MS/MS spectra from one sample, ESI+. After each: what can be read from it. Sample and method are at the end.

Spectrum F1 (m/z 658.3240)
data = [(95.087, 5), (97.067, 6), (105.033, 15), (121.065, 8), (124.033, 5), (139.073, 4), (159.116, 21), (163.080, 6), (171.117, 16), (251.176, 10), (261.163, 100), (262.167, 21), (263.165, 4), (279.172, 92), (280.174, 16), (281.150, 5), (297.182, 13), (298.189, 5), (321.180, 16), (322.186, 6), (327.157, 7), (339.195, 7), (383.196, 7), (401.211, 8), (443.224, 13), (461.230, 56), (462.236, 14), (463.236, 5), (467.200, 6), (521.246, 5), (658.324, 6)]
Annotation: Formula candidates: C35H48NO11+ (score 0.12, explains 100%). It comes off at 4.2 min.

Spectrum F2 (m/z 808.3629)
data = [(105.034, 41, "C7H5O+"), (106.029, 17, "C6H4NO+"), (124.039, 53, "C6H6NO2+"), (249.162, 12, "C19H21+"), (260.126, 13, "C15H18NO3+"), (267.173, 22, "C19H23O+"), (277.157, 34, "C20H21O+"), (295.168, 70, "C20H23O2+"), (296.171, 14), (313.178, 24, "C20H25O3+"), (337.177, 9, "C22H25O3+"), (355.189, 18, "C22H27O4+"), (400.190, 18, "C26H26NO3+"), (418.200, 44, "C26H28NO4+"), (419.203, 13), (436.210, 29, "C26H30NO5+"), (478.221, 30), (479.225, 9), (488.241, 9, "C30H34NO5+"), (496.232, 17), (506.253, 24), (524.263, 17), (548.264, 10), (556.252, 10), (566.274, 30), (567.276, 12), (584.285, 26), (585.287, 10), (600.258, 17), (626.296, 34), (627.299, 12), (688.310, 25, "C39H46NO10+"), (689.313, 11), (748.334, 100, "C41H50NO12+"), (749.335, 42), (808.354, 68, "C43H54NO14+ (precursor)")]
Annotation: Tentatively Jatrophane 3, C=C1C(OC(=O)C(C)C)C(O)C(OC(=O)c2cccnc2)C(C)(C)C=CC(C)C(OC(C)=O)C2(O)CC(C)(OC(C)=O)C(OC(=O)c3ccccc3)C2C1OC(C)=O or a related isomer (C43H53NO14, [M+H]+). Likely class: Prenol lipids. It comes off at 4.3 min.

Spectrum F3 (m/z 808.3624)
data = [(105.034, 30, "C7H5O+"), (106.030, 13, "C6H4NO+"), (124.039, 39, "C6H6NO2+"), (249.163, 8, "C19H21+"), (260.127, 9, "C15H18NO3+"), (267.173, 15, "C19H23O+"), (277.158, 24, "C20H21O+"), (295.168, 45, "C20H23O2+"), (296.172, 9), (313.178, 17, "C20H25O3+"), (337.178, 7, "C22H25O3+"), (355.188, 13, "C22H27O4+"), (400.190, 14, "C26H26NO3+"), (418.201, 31, "C26H28NO4+"), (419.203, 10), (436.211, 20), (478.221, 23), (479.225, 7), (488.241, 7, "C30H34NO5+"), (496.232, 12), (506.252, 17, "C30H36NO6+"), (524.263, 11), (548.264, 9), (556.253, 8), (566.274, 26), (567.275, 9), (584.285, 20), (600.258, 13), (626.295, 30), (627.298, 11), (688.311, 21, "C39H46NO10+"), (689.313, 9), (748.335, 100, "C41H50NO12+"), (749.338, 35), (750.340, 7), (808.356, 72, "C43H54NO14+ (precursor)")]
Annotation: Tentatively Jatrophane 3, C=C1C(OC(=O)C(C)C)C(O)C(OC(=O)c2cccnc2)C(C)(C)C=CC(C)C(OC(C)=O)C2(O)CC(C)(OC(C)=O)C(OC(=O)c3ccccc3)C2C1OC(C)=O or a related isomer (C43H53NO14, [M+H]+). Likely class: Prenol lipids. It comes off at 4.1 min.

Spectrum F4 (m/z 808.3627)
data = [(105.034, 39, "C7H5O+"), (106.030, 17, "C6H4NO+"), (124.039, 50, "C6H6NO2+"), (249.163, 11, "C19H21+"), (260.128, 13, "C15H18NO3+"), (267.173, 20, "C19H23O+"), (277.157, 32, "C20H21O+"), (295.168, 62, "C20H23O2+"), (296.170, 13), (313.178, 22, "C20H25O3+"), (337.178, 9, "C22H25O3+"), (355.188, 18, "C22H27O4+"), (400.190, 17, "C26H26NO3+"), (418.200, 44, "C26H28NO4+"), (419.202, 12), (436.210, 27, "C26H30NO5+"), (478.221, 29), (479.225, 10), (488.241, 9, "C30H34NO5+"), (496.232, 17), (506.251, 21, "C30H36NO6+"), (524.263, 14), (548.263, 10), (556.253, 10), (566.273, 30), (567.276, 11), (584.284, 23), (585.286, 9), (600.257, 16), (626.295, 31), (627.298, 13), (688.310, 23, "C39H46NO10+"), (689.312, 10), (748.333, 100, "C41H50NO12+"), (749.335, 37), (808.354, 63, "C43H54NO14+ (precursor)")]
Annotation: Tentatively Jatrophane 3, C=C1C(OC(=O)C(C)C)C(O)C(OC(=O)c2cccnc2)C(C)(C)C=CC(C)C(OC(C)=O)C2(O)CC(C)(OC(C)=O)C(OC(=O)c3ccccc3)C2C1OC(C)=O or a related isomer (C43H53NO14, [M+H]+). Likely class: Prenol lipids. It comes off at 4.2 min.

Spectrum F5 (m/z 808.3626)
data = [(105.034, 30, "C7H5O+"), (106.029, 12, "C6H4NO+"), (124.039, 40, "C6H6NO2+"), (249.162, 10, "C19H21+"), (260.126, 12, "C15H18NO3+"), (267.173, 18, "C19H23O+"), (277.158, 31, "C20H21O+"), (295.168, 58, "C20H23O2+"), (296.171, 13), (313.178, 21, "C20H25O3+"), (355.189, 18, "C22H27O4+"), (400.190, 18, "C26H26NO3+"), (418.200, 42, "C26H28NO4+"), (419.203, 13), (436.210, 25, "C26H30NO5+"), (460.211, 9), (478.221, 30), (479.225, 9), (488.242, 10), (496.232, 16), (506.253, 23), (524.263, 16), (548.264, 11), (556.251, 11, "C30H38NO9+"), (566.274, 31), (567.277, 11), (584.285, 26), (585.288, 9), (600.258, 16), (626.295, 33), (627.297, 13), (688.311, 25, "C39H46NO10+"), (689.312, 10), (748.334, 100, "C41H50NO12+"), (749.334, 35), (808.354, 63, "C43H54NO14+ (precursor)")]
Annotation: Tentatively Jatrophane 3, C=C1C(OC(=O)C(C)C)C(O)C(OC(=O)c2cccnc2)C(C)(C)C=CC(C)C(OC(C)=O)C2(O)CC(C)(OC(C)=O)C(OC(=O)c3ccccc3)C2C1OC(C)=O or a related isomer (C43H53NO14, [M+H]+). Likely class: Prenol lipids. It comes off at 4.2 min.

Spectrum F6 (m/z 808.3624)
data = [(105.034, 22, "C7H5O+"), (106.029, 9, "C6H4NO+"), (124.039, 28, "C6H6NO2+"), (260.127, 8, "C15H18NO3+"), (267.173, 11, "C19H23O+"), (277.157, 19, "C20H21O+"), (295.168, 36, "C20H23O2+"), (296.171, 8), (313.178, 14, "C20H25O3+"), (355.189, 13, "C22H27O4+"), (400.190, 11, "C26H26NO3+"), (418.201, 28, "C26H28NO4+"), (419.203, 8), (436.211, 17, "C26H30NO5+"), (460.209, 7, "C28H30NO5+"), (478.222, 21), (488.242, 7, "C30H34NO5+"), (496.231, 11, "C28H34NO7+"), (506.253, 15), (524.263, 11), (548.263, 8), (556.252, 8), (566.274, 23), (567.277, 8), (584.285, 18), (585.287, 7), (600.257, 12), (608.284, 7), (626.295, 28), (627.297, 11), (688.312, 19, "C39H46NO10+"), (689.314, 9), (748.334, 100, "C41H50NO12+"), (749.336, 34), (750.338, 7), (808.355, 76, "C43H54NO14+ (precursor)")]
Annotation: Tentatively Jatrophane 3, C=C1C(OC(=O)C(C)C)C(O)C(OC(=O)c2cccnc2)C(C)(C)C=CC(C)C(OC(C)=O)C2(O)CC(C)(OC(C)=O)C(OC(=O)c3ccccc3)C2C1OC(C)=O or a related isomer (C43H53NO14, [M+H]+). Likely class: Prenol lipids. It comes off at 4.1 min.

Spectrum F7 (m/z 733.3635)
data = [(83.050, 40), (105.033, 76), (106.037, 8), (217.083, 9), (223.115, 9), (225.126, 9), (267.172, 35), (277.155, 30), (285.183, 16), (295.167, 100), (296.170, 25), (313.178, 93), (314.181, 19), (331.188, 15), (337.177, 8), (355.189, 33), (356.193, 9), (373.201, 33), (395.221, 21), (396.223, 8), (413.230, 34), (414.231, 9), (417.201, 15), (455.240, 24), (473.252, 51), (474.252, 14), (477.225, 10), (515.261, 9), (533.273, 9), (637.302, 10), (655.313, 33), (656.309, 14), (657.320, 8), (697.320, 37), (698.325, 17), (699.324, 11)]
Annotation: Neutral losses: C6H6 to 655.313. It comes off at 4.3 min.

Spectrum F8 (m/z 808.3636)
data = [(105.034, 46, "C7H5O+"), (106.030, 18, "C6H4NO+"), (124.039, 55, "C6H6NO2+"), (249.162, 12, "C19H21+"), (260.127, 13, "C15H18NO3+"), (267.173, 21, "C19H23O+"), (277.157, 34, "C20H21O+"), (295.168, 67, "C20H23O2+"), (296.170, 14), (313.178, 25, "C20H25O3+"), (337.177, 9, "C22H25O3+"), (355.189, 19, "C22H27O4+"), (400.189, 18, "C26H26NO3+"), (418.200, 43, "C26H28NO4+"), (419.203, 13), (436.210, 28, "C26H30NO5+"), (478.222, 30), (479.224, 10), (488.240, 10, "C30H34NO5+"), (496.231, 17, "C28H34NO7+"), (506.251, 23, "C30H36NO6+"), (524.262, 16, "C30H38NO7+"), (548.262, 11), (556.251, 10, "C30H38NO9+"), (566.273, 30), (567.276, 11), (584.283, 26), (585.287, 10), (600.256, 17), (626.295, 36), (627.298, 12), (688.310, 26, "C39H46NO10+"), (689.312, 11), (748.334, 100, "C41H50NO12+"), (749.335, 44), (808.355, 68, "C43H54NO14+ (precursor)")]
Annotation: Tentatively Jatrophane 3, C=C1C(OC(=O)C(C)C)C(O)C(OC(=O)c2cccnc2)C(C)(C)C=CC(C)C(OC(C)=O)C2(O)CC(C)(OC(C)=O)C(OC(=O)c3ccccc3)C2C1OC(C)=O or a related isomer (C43H53NO14, [M+H]+). It comes off at 4.3 min.

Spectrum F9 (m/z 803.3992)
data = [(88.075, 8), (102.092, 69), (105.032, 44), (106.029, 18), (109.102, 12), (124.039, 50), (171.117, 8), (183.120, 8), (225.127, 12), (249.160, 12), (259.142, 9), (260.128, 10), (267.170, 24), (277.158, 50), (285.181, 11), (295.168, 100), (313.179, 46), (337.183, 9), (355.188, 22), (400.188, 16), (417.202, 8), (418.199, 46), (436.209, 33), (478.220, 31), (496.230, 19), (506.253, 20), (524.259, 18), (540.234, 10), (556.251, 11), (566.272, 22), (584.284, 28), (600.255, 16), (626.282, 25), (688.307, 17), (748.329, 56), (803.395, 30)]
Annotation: Small ions: 109.102 C8H13+, 88.075 C4H10NO+. It comes off at 4.2 min.

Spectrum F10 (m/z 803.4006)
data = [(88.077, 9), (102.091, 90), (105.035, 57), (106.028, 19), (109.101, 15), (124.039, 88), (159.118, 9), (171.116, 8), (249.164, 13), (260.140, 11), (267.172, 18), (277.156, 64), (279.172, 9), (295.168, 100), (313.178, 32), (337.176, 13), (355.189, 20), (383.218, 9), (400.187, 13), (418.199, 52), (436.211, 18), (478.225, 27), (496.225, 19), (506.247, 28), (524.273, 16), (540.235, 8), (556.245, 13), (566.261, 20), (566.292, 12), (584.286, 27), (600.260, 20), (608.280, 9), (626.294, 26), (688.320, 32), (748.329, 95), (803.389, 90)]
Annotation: Small ions: 109.101 C8H13+, 88.077 C4H10NO+. It comes off at 4.2 min.

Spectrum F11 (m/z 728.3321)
data = [(106.028, 28, "C6H4NO+"), (124.039, 100, "C6H6NO2+"), (125.045, 6), (171.116, 7, "C13H15+"), (239.143, 6, "C17H19O+"), (249.161, 28, "C19H21+"), (267.173, 35, "C19H23O+"), (268.173, 7, "C11H26NO6+"), (277.157, 61, "C20H21O+"), (278.163, 13), (285.183, 14, "C19H25O2+"), (295.168, 70, "C20H23O2+"), (296.172, 19), (313.178, 20, "C20H25O3+"), (327.194, 7, "C21H27O3+"), (337.179, 13, "C22H25O3+"), (355.187, 13, "C22H27O4+"), (365.207, 6, "C24H29O3+"), (400.188, 12, "C26H26NO3+"), (415.207, 6, "C24H31O6+"), (418.202, 17), (419.202, 6, "C23H31O7+"), (450.225, 9, "C27H32NO5+"), (460.208, 13, "C28H30NO5+"), (468.236, 17, "C27H34NO6+"), (469.237, 6), (478.219, 29, "C28H32NO6+"), (479.220, 8), (538.249, 7, "C23H40NO13+"), (548.265, 16, "C32H38NO7+"), (549.264, 7), (566.281, 6), (580.249, 6, "C32H38NO9+"), (668.307, 16, "C36H46NO11+"), (669.317, 6, "C37H49O11+"), (728.325, 97, "C38H50NO13+ (precursor)")]
Annotation: Ion formula probably C38H50NO13+. It comes off at 4.2 min.

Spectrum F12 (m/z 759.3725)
data = [(105.034, 42, "C7H5O+"), (109.101, 9, "C8H13+"), (197.117, 21, "C11H17O3+"), (225.126, 6, "C16H17O+"), (249.162, 13, "C19H21+"), (253.158, 6, "C18H21O+"), (267.173, 29, "C19H23O+"), (277.158, 44, "C20H21O+"), (285.184, 11, "C19H25O2+"), (295.169, 100, "C20H23O2+"), (313.179, 53, "C20H25O3+"), (331.190, 6, "C20H27O4+"), (337.179, 28, "C22H25O3+"), (355.190, 68, "C22H27O4+"), (365.210, 6), (373.200, 38), (383.219, 12), (397.200, 13), (399.193, 9), (415.210, 32), (417.205, 12), (425.231, 10), (433.223, 9), (443.241, 24), (459.217, 8), (475.231, 7), (477.226, 15), (485.254, 9), (503.263, 19), (537.247, 12), (563.284, 21), (597.268, 10), (625.300, 10), (667.312, 8), (685.320, 16, "C37H49O12+"), (727.333, 9)]
Annotation: Ion formula probably C39H55N2O13+. Another ion of the same compound would help confirm this. It comes off at 4.1 min.

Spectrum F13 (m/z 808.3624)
data = [(105.034, 32, "C7H5O+"), (106.029, 12, "C6H4NO+"), (124.039, 40, "C6H6NO2+"), (249.162, 8, "C19H21+"), (260.126, 9, "C15H18NO3+"), (267.173, 15, "C19H23O+"), (277.157, 25, "C20H21O+"), (295.168, 47, "C20H23O2+"), (296.171, 11), (313.178, 18, "C20H25O3+"), (337.178, 8, "C22H25O3+"), (355.189, 15, "C22H27O4+"), (400.190, 14, "C26H26NO3+"), (418.200, 33, "C26H28NO4+"), (419.203, 10), (436.210, 21, "C26H30NO5+"), (478.220, 25, "C28H32NO6+"), (488.241, 8, "C30H34NO5+"), (496.231, 13, "C28H34NO7+"), (506.251, 18, "C30H36NO6+"), (524.261, 11, "C30H38NO7+"), (548.263, 9), (556.251, 9, "C30H38NO9+"), (566.272, 26), (567.276, 10), (584.284, 21), (585.287, 8), (600.257, 13), (626.294, 32), (627.296, 11), (688.310, 22, "C39H46NO10+"), (689.312, 10), (748.334, 100, "C41H50NO12+"), (749.336, 39), (750.335, 7), (808.355, 76, "C43H54NO14+ (precursor)")]
Annotation: Tentatively Jatrophane 3, C=C1C(OC(=O)C(C)C)C(O)C(OC(=O)c2cccnc2)C(C)(C)C=CC(C)C(OC(C)=O)C2(O)CC(C)(OC(C)=O)C(OC(=O)c3ccccc3)C2C1OC(C)=O or a related isomer (C43H53NO14, [M+H]+). Likely class: Prenol lipids. It comes off at 4.3 min.

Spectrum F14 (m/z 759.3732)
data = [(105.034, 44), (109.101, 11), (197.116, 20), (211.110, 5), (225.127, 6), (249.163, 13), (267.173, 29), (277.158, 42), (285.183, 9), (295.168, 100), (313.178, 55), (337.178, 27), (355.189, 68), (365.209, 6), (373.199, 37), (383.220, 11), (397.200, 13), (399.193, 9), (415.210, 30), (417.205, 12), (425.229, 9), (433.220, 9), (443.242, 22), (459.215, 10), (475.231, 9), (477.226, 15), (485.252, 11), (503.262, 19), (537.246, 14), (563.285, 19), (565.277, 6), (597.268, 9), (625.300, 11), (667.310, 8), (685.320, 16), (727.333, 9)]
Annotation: Formula candidates: C44H55O11+ (score 0.10, explains 100%). It comes off at 4.1 min.

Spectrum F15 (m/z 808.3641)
data = [(105.034, 37, "C7H5O+"), (106.030, 14, "C6H4NO+"), (124.039, 44, "C6H6NO2+"), (249.162, 9, "C19H21+"), (260.126, 10, "C15H18NO3+"), (267.173, 16, "C19H23O+"), (277.157, 27, "C20H21O+"), (295.168, 54, "C20H23O2+"), (296.171, 11), (313.178, 19, "C20H25O3+"), (355.188, 15, "C22H27O4+"), (400.190, 15, "C26H26NO3+"), (418.200, 37, "C26H28NO4+"), (419.203, 11), (436.210, 23), (478.220, 26, "C28H32NO6+"), (479.223, 8), (488.240, 8, "C30H34NO5+"), (496.230, 14, "C28H34NO7+"), (506.252, 19, "C30H36NO6+"), (524.262, 13), (548.263, 9), (556.251, 9, "C30H38NO9+"), (566.273, 28), (567.276, 11), (584.283, 24), (585.287, 9), (600.257, 15), (626.295, 40), (627.297, 13), (688.309, 26, "C39H46NO10+"), (689.312, 11), (748.334, 100, "C41H50NO12+"), (749.336, 52), (750.336, 8), (808.356, 79, "C43H54NO14+ (precursor)")]
Annotation: Tentatively Jatrophane 3, C=C1C(OC(=O)C(C)C)C(O)C(OC(=O)c2cccnc2)C(C)(C)C=CC(C)C(OC(C)=O)C2(O)CC(C)(OC(C)=O)C(OC(=O)c3ccccc3)C2C1OC(C)=O or a related isomer (C43H53NO14, [M+H]+). It comes off at 4.3 min.

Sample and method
Source: Euphorbia peplus
Acquired on: Maxis II q-TOF
Preparation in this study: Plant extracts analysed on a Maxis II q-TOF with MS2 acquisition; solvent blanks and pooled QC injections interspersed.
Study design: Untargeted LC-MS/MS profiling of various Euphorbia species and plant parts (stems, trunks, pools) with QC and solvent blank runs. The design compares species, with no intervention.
Project: Various plant parts
Keywords: Euphorbia, LC-MS
